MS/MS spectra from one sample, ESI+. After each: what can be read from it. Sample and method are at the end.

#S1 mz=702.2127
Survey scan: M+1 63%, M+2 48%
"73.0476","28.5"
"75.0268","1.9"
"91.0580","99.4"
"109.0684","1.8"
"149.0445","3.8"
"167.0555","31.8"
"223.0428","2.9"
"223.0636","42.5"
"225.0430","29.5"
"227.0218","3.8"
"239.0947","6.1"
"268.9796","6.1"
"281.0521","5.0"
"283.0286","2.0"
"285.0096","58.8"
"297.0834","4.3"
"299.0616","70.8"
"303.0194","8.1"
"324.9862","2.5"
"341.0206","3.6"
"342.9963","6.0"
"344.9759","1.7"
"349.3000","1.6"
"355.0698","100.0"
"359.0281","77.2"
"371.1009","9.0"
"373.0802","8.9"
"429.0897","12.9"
Reads as siloxane background ion. Confidence 0.95. It comes off at 2.2 min.

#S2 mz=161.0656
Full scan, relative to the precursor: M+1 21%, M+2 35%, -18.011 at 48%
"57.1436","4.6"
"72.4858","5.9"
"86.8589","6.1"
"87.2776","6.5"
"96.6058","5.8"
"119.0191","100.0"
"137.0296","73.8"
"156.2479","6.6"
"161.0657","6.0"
Likely magnesium adduct ion: MgC5H13O4+. Confidence 0.81. It comes off at 2.3 min.

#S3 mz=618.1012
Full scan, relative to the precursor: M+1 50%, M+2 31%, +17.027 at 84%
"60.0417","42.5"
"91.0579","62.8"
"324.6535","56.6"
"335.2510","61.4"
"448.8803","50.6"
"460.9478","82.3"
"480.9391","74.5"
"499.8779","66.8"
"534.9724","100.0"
Reads as inorganic or metal-containing ion. Confidence 0.65. It comes off at 2.3 min.

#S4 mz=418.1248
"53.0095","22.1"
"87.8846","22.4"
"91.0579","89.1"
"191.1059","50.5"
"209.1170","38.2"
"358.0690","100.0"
Candidate ion formulas, none certain: C20H24N3O3S2+ 0.52. If right, neutral C20H23N3O3S2, [M+H]+. It comes off at 2.2 min.

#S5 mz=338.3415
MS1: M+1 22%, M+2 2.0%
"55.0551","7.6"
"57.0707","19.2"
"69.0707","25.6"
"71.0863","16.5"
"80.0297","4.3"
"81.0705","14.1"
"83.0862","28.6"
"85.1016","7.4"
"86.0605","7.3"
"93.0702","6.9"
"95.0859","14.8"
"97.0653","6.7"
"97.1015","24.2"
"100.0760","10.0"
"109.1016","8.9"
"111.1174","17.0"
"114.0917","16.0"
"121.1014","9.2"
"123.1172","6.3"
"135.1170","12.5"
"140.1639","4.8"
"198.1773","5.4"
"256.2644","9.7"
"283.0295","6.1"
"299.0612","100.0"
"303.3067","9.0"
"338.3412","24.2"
The ion is C22H44NO+. Confidence 1.00. It comes off at 2.3 min.

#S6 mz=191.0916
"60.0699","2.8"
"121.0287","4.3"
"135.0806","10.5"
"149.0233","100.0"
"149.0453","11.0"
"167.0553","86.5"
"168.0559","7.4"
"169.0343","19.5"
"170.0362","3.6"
Reads as siloxane background ion. A better scan would help confirm this. Confidence 0.93. The spectrum may be mixed. It comes off at 2.3 min.

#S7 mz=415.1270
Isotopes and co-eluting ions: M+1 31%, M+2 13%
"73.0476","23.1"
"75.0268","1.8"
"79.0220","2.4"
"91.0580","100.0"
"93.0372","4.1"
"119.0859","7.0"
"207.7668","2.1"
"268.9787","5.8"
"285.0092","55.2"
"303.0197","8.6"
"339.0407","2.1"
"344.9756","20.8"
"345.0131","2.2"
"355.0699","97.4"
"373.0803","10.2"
Reads as siloxane background ion. Confidence 0.95. It comes off at 2.2 min.

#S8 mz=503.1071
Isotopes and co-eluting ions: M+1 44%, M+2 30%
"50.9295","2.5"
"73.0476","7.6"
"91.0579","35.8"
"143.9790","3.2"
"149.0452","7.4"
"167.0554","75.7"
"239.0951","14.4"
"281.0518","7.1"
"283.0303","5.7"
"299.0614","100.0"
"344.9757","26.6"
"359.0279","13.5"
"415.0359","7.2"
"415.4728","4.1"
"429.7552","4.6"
Reads as siloxane background ion. Confidence 0.95. It comes off at 2.2 min.

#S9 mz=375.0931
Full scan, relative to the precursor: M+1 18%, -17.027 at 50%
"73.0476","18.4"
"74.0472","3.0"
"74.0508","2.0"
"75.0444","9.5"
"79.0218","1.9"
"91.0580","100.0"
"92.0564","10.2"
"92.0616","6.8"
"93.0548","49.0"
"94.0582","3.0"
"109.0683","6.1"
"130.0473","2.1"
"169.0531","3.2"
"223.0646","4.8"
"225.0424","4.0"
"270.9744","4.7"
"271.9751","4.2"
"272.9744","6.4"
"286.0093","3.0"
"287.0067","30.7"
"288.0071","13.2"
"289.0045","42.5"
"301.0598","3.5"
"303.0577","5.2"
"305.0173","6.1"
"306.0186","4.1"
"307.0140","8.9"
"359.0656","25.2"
Not annotated. It comes off at 2.2 min.

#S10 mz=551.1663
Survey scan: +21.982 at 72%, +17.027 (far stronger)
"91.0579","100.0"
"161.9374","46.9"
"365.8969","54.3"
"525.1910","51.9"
Reads as siloxane background ion. A better scan would help confirm this. Confidence 0.93. It comes off at 2.2 min.

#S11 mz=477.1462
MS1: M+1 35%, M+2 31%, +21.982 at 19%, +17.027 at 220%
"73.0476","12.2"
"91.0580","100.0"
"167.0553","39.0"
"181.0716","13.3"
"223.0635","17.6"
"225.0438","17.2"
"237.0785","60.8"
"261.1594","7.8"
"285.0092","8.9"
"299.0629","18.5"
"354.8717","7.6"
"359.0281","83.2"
Reads as siloxane background ion. Confidence 0.95. It comes off at 2.3 min.

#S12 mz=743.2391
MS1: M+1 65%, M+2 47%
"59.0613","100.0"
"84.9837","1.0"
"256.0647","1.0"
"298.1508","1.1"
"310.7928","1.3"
Candidate ion formulas, none certain: C27H44N4O18P+ 0.13. It comes off at 2.2 min.

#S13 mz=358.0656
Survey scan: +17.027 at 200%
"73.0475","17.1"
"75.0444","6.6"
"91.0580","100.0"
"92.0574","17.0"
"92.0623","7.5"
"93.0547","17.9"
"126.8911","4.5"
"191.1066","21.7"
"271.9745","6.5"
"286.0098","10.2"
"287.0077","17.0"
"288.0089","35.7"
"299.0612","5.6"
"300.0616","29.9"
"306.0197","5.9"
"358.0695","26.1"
Not annotated. It comes off at 2.2 min.

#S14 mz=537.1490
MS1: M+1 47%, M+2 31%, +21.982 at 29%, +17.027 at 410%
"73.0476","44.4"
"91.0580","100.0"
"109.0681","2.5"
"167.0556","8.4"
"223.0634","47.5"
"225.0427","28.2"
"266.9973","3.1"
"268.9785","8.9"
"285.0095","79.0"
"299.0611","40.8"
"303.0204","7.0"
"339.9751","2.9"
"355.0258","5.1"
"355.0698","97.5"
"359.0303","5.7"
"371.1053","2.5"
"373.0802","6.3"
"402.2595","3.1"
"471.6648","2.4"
Reads as siloxane background ion. Confidence 0.95. It comes off at 2.2 min.

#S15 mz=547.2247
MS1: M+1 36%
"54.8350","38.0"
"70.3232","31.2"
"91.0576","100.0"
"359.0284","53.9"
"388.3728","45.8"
Reads as siloxane background ion. A better scan would help confirm this. Confidence 0.93. It comes off at 2.2 min.

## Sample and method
Species: Homo sapiens
MS platform: Thermo Scientific Q Exactive Orbitrap
Sample: treatment: intracerebroventricular transplantation of allogeneic neural stem cells; method: lipidomics positive mode; material: cerebrospinal fluid; time: 1 month after transplantation; clinical group: secondary progressive multiple sclerosis; time group: FU1
Dataset: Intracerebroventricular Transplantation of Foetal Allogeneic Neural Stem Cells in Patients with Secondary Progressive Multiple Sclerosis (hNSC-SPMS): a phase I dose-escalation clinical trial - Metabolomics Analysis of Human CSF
